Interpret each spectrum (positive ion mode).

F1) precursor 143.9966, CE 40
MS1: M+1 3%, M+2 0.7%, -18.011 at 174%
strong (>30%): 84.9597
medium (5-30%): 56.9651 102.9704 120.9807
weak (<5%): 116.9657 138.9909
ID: Likely inorganic or metal-containing ion. RT = 324 s

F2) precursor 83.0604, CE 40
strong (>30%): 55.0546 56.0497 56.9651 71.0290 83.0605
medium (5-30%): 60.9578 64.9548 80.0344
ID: C4H7N2+; most likely C4H6N2 as [M+H]+. No structure assigned. The spectrum may be mixed. RT = 328 s

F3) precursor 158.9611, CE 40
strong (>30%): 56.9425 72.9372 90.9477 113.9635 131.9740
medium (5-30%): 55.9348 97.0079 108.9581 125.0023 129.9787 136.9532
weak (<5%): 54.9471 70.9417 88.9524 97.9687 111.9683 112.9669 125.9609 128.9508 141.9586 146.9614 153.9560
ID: Likely inorganic or metal-containing ion. RT = 330 s

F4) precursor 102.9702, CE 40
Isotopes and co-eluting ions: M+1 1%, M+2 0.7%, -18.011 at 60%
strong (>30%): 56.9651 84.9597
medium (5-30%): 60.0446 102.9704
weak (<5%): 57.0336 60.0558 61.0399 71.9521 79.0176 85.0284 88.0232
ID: Mass differences fit H2O to 84.9597, CH2O2 to 56.9651. No confident formula. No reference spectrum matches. RT = 324 s

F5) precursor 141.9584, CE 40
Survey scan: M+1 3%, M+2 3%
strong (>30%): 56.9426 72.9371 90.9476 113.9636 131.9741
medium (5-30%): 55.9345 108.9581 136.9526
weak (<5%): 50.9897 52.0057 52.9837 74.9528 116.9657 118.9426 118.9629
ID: Likely inorganic or metal-containing ion. RT = 324 s

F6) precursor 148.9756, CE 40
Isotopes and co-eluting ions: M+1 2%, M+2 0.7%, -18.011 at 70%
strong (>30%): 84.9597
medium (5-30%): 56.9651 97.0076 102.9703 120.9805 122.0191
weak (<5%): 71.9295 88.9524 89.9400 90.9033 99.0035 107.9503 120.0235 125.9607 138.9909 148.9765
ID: Likely inorganic or metal-containing ion. RT = 326 s

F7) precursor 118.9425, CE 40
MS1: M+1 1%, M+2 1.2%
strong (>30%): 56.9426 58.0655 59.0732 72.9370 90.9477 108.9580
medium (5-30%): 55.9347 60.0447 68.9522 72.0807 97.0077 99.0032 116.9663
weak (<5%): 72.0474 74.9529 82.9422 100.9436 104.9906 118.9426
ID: Likely iron adduct ion: FeCH3O3+. RT = 327 s

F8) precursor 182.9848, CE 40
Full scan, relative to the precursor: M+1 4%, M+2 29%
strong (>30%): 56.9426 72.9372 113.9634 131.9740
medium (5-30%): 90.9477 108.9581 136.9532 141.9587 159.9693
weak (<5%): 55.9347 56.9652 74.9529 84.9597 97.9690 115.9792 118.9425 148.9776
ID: Likely inorganic or metal-containing ion. RT = 325 s

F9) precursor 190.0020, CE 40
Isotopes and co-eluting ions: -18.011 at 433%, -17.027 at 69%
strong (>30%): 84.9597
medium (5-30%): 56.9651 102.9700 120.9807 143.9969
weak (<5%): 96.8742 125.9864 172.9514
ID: Likely inorganic or metal-containing ion. RT = 326 s

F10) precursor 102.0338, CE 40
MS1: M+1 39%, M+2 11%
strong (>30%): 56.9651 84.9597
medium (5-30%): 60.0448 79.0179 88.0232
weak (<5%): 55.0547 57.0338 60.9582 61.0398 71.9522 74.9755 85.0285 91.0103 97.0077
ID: No confident formula. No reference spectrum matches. RT = 328 s

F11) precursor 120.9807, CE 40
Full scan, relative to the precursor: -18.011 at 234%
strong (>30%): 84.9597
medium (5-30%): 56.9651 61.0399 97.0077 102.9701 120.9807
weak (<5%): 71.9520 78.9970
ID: Likely inorganic or metal-containing ion. RT = 326 s

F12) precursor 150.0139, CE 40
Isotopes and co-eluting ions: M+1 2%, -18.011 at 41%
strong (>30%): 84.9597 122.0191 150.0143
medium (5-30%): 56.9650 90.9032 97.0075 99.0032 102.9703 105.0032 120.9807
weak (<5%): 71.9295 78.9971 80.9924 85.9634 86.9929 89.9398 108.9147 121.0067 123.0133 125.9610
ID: Likely inorganic or metal-containing ion. RT = 330 s

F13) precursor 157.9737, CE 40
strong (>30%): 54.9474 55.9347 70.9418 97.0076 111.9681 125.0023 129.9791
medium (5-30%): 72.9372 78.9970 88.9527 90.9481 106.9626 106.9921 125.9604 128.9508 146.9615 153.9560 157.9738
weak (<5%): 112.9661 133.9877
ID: Likely inorganic or metal-containing ion. The spectrum may be mixed. RT = 326 s

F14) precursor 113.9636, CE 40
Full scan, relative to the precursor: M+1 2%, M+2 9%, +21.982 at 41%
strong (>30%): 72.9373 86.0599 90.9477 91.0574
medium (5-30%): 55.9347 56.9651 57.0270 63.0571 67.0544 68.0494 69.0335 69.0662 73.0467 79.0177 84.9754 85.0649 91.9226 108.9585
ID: Likely iron adduct ion: FeC2H4NO+. A better scan would help confirm this. RT = 329 s

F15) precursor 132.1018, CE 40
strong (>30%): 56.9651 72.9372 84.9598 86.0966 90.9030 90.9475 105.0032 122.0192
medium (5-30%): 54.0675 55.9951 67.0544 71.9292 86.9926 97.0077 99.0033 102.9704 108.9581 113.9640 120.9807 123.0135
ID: C6H14NO2+; most likely C6H13NO2 as [M+H]+. No structure assigned. Much of the strong signal is not assigned to this ion. The spectrum may be mixed. RT = 329 s

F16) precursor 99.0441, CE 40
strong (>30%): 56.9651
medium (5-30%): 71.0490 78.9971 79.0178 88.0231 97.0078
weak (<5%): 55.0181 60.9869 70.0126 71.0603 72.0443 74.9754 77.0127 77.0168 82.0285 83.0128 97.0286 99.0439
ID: Tentative composition C5H7O2+. Another ion of the same compound would help confirm this. Much of the strong signal is not assigned to this ion. The spectrum may be mixed. RT = 325 s

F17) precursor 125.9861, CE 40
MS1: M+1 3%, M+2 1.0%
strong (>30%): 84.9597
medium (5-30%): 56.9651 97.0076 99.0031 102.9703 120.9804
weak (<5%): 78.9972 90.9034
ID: Likely inorganic or metal-containing ion. RT = 328 s

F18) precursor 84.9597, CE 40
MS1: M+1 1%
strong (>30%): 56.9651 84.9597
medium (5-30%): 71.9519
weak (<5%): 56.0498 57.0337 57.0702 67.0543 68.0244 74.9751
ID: Likely inorganic or metal-containing ion. RT = 325 s

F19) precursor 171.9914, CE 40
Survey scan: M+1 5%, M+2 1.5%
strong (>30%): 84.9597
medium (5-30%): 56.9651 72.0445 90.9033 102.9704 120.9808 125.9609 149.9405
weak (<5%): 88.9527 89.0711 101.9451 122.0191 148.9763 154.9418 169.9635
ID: Likely inorganic or metal-containing ion. RT = 331 s

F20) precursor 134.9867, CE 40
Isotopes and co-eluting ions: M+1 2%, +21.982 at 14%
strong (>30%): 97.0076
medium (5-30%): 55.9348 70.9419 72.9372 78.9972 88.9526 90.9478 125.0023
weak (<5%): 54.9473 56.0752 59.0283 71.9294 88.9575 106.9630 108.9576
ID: Likely inorganic or metal-containing ion. A better scan would help confirm this. RT = 331 s

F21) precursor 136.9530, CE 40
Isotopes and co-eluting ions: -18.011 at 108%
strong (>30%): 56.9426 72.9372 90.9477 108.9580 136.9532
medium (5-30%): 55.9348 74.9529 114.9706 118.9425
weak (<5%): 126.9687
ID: Likely inorganic or metal-containing ion. RT = 327 s

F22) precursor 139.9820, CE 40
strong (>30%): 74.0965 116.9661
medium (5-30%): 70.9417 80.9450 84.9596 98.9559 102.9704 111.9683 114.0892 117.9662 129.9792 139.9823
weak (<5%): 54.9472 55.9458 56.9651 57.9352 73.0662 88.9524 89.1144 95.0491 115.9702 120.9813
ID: Likely inorganic or metal-containing ion. The spectrum may be mixed. RT = 327 s

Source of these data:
Source: Canis lupus familiaris
Acquired on: Thermo Q Exactive Orbitrap
Material: serum
Run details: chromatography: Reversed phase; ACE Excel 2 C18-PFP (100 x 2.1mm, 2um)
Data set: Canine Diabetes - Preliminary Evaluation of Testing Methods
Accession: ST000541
